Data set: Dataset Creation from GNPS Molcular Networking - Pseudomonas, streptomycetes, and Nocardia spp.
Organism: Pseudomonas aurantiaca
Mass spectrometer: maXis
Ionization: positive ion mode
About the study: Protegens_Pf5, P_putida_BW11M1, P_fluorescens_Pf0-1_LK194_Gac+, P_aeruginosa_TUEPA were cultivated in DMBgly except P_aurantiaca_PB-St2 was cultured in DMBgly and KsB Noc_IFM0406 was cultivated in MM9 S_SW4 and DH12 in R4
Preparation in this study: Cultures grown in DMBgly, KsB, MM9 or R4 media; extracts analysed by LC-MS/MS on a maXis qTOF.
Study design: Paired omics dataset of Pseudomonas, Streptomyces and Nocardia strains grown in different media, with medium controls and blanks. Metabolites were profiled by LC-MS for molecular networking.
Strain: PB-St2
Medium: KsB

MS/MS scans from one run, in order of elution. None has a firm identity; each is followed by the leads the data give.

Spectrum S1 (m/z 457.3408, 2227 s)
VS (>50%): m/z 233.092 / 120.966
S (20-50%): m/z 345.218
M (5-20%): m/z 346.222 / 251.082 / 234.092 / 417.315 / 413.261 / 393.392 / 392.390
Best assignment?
Tentatively Tris(2-ethylhexyl)phosphate, CCCCC(CC)COP(=O)(OCC(CC)CCCC)OCC(CC)CCCC (C24H51O4P, [M+Na]+). Class: Organic phosphoric acids and derivatives. Estimated probability 0.58.
Possible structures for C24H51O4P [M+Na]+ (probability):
- Tris(2-ethylhexyl)phosphate, CCCCC(CC)COP(=O)(OCC(CC)CCCC)OCC(CC)CCCC (0.58)
- not listed (0.42)
Peaks:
- m/z 233.092 C8H19NaO4P+
- m/z 345.218 C16H35NaO4P+ (C8H16 lost)

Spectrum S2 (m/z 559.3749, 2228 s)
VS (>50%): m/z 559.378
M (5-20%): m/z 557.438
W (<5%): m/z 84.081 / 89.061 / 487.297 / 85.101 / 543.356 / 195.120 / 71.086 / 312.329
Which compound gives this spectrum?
Small ions: 85.101 C6H13+, 84.081 C5H10N+, 71.086 C5H11+. Possible markers: 84.081 (lysine or pipecolate immonium).

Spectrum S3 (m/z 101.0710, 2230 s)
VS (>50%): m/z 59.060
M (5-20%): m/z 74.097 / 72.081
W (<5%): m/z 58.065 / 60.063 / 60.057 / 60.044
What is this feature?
Likely formula C4H8N2O ([M+H]+, ion C4H9N2O+). Class: Carboxylic acids and derivatives. Estimated probability 0.90.
Possible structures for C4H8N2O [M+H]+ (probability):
- CC(=O)N(C)C=N (in silico) (0.20)
- not listed (0.80)
Peaks:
- m/z 58.065 C3H8N+ (HNCO lost)
- m/z 59.060 C2H7N2+ (C2H2O lost)

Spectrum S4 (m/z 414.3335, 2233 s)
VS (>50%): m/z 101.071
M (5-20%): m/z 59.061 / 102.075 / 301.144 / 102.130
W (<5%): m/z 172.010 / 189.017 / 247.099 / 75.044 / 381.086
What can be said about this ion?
Small ions: 101.071 C4H9N2O+, 59.061 C2H7N2+.

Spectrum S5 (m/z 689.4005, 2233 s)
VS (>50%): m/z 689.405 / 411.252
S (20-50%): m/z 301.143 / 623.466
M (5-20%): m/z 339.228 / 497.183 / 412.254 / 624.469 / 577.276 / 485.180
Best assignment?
Tentative composition C40H58NaO8+. Estimated probability 0.51.
Peaks:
- m/z 301.143 C16H22NaO4+
- m/z 411.252 C24H36NaO4+
- m/z 689.405 C40H58NaO8+ precursor

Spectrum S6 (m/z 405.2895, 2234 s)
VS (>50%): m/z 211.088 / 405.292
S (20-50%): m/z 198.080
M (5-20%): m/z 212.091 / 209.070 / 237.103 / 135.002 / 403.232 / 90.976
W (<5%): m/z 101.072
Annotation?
Ranked ion formulas (unconfirmed): C27H37N2O+, score 0.60. Top candidate: [M+H]+ of C27H36N2O. If C27H37N2O+: fragment formulas: 237.103 C15H13N2O+, 211.088 C13H11N2O+, 101.072 C4H9N2O+.

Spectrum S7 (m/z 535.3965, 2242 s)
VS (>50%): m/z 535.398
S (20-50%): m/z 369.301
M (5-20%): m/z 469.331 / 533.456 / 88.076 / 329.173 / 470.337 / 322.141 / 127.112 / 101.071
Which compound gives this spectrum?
Small ions: 127.112 C8H15O+, 101.071 C4H9N2O+, 88.076 C4H10NO+.

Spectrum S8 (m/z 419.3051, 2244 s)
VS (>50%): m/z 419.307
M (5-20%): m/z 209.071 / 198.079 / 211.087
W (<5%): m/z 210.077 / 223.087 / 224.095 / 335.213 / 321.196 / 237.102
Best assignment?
Tentative composition C28H39N2O+. Estimated probability 0.82.
Peaks:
- m/z 198.079 C12H10N2O+•
- m/z 209.071 C13H9N2O+
- m/z 211.087 C13H11N2O+
- m/z 223.087 C14H11N2O+ (C14H28 lost)
- m/z 224.095 C14H12N2O+•
- m/z 237.102 C15H13N2O+ (C13H26 lost)
- m/z 335.213 C22H27N2O+ (C6H12 lost)
- m/z 419.307 C28H39N2O+ precursor

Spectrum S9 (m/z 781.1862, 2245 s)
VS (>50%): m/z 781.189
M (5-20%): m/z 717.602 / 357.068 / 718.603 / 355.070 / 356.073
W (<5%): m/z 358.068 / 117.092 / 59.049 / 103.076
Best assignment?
Small ions: 117.092 C6H13O2+, 103.076 C5H11O2+, 59.049 C3H7O+.

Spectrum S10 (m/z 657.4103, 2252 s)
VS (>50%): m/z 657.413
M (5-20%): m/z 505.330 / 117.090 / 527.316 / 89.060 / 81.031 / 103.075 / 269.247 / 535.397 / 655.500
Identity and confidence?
Small ions: 89.060 C4H9O2+. Possible markers: 89.060 (polyethylene glycol unit).

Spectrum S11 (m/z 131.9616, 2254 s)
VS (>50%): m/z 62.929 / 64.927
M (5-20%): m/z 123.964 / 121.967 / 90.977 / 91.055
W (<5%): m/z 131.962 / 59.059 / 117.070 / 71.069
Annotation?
Likely inorganic or metal-containing ion. Estimated probability 0.80.

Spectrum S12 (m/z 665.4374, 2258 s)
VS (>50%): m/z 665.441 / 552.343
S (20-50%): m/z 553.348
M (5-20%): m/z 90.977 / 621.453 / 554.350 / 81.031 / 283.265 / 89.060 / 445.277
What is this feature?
Small ions: 89.060 C4H9O2+.

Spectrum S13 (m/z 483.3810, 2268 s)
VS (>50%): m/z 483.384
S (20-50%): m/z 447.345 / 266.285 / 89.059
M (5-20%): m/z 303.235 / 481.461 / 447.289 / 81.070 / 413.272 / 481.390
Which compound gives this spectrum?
Small ions: 81.070 C6H9+.

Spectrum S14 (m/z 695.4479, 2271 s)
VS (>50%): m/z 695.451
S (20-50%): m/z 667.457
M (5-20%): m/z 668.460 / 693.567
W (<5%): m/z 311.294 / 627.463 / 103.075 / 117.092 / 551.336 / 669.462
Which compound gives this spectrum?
Tentative composition C40H64NaO8+.

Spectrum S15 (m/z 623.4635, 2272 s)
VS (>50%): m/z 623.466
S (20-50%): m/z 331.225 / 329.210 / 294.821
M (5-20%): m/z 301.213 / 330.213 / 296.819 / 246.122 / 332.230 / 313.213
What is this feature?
Not annotated.

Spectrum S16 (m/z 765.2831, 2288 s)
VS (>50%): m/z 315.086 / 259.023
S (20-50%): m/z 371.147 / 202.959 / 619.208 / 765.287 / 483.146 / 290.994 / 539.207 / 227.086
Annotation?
Unassigned.

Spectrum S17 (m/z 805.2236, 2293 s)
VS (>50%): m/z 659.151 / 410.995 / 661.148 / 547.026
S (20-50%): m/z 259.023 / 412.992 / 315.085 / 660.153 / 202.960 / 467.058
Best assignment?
Unassigned.

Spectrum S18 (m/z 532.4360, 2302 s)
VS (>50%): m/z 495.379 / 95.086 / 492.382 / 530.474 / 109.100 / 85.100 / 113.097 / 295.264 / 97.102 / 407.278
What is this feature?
Tentative composition C33H58NO4+.

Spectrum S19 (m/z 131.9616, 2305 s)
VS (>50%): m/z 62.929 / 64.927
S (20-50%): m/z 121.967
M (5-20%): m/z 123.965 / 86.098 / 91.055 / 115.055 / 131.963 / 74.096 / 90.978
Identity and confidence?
Likely inorganic or metal-containing ion. Estimated probability 0.80.

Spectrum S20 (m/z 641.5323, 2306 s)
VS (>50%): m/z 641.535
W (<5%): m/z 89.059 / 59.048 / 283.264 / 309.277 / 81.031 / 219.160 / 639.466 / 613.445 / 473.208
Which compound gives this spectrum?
Small ions: 89.059 C4H9O2+. Possible markers: 89.059 (polyethylene glycol unit).

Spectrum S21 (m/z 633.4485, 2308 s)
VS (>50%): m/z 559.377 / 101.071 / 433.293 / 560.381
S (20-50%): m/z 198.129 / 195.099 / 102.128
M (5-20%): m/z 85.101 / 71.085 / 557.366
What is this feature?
Tentative composition C39H62NaO5+. This spectrum alone may not be enough to confirm it.

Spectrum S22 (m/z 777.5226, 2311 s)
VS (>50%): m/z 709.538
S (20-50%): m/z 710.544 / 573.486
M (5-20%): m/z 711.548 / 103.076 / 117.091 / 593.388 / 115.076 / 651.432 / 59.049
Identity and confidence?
Small ions: 117.091 C6H13O2+, 115.076 C6H11O2+, 103.076 C5H11O2+, 59.049 C3H7O+.

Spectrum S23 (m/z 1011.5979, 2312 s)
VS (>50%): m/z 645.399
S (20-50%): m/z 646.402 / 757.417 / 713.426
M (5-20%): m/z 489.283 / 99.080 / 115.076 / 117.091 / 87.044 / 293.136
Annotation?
Small ions: 115.076 C6H11O2+, 87.044 C4H7O2+.

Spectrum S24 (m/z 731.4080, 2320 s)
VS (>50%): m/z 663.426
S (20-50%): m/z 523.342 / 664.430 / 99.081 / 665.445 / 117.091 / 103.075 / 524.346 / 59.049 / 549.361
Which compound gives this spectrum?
Small ions: 117.091 C6H13O2+, 103.075 C5H11O2+, 99.081 C6H11O+, 59.049 C3H7O+.

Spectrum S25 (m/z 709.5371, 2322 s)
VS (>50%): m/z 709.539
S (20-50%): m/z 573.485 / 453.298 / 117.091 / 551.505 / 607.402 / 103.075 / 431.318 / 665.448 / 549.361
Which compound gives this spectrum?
Tentative composition C43H74NaO6+.

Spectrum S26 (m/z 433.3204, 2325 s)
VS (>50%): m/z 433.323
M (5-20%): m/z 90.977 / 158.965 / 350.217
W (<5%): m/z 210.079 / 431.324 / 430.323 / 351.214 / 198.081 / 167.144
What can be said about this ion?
No confident match or formula.

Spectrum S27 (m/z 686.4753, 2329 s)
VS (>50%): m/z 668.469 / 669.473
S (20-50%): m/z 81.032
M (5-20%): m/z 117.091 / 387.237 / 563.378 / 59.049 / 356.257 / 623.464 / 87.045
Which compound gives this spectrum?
Losses from the precursor: H2O to 668.469. Small ions: 117.091 C6H13O2+, 87.045 C4H7O2+, 59.049 C3H7O+.

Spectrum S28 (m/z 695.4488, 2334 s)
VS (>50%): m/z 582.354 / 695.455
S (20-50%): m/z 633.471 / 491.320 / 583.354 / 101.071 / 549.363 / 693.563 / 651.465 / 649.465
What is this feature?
Small ions: 101.071 C4H9N2O+.

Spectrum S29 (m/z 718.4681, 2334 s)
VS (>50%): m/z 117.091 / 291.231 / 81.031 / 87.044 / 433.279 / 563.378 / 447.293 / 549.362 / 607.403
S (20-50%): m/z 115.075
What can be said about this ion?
Small ions: 117.091 C6H13O2+, 115.075 C6H11O2+, 87.044 C4H7O2+.

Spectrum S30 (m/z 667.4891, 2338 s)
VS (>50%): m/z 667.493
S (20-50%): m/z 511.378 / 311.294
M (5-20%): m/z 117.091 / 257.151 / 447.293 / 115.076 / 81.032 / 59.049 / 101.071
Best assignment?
Small ions: 117.091 C6H13O2+, 115.076 C6H11O2+, 101.071 C4H9N2O+, 59.049 C3H7O+.

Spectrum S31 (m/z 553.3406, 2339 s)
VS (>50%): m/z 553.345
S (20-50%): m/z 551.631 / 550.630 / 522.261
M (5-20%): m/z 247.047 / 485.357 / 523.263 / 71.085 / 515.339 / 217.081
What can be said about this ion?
Not annotated.

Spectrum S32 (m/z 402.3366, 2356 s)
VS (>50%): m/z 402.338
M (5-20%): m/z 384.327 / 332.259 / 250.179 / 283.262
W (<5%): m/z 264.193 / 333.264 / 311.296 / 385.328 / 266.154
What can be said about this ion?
Tentative composition C26H44NO2+. Estimated probability 0.87.
Peaks:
- m/z 311.296 C20H39O2+ (C6H5N lost)
- m/z 332.259 C21H34NO2+ (C5H10 lost)
- m/z 384.327 C26H42NO+ (H2O lost)
- m/z 402.338 C26H44NO2+ precursor

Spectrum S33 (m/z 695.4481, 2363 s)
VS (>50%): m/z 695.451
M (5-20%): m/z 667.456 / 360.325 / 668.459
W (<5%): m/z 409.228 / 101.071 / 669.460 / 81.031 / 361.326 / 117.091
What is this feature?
Losses from the precursor: CO to 667.456. Small ions: 101.071 C4H9N2O+.

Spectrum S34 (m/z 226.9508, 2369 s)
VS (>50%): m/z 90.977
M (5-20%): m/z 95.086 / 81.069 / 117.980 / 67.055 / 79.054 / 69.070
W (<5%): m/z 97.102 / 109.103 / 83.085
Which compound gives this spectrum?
Likely salt cluster ion: C3HO4F3Na3+. Estimated probability 0.97.
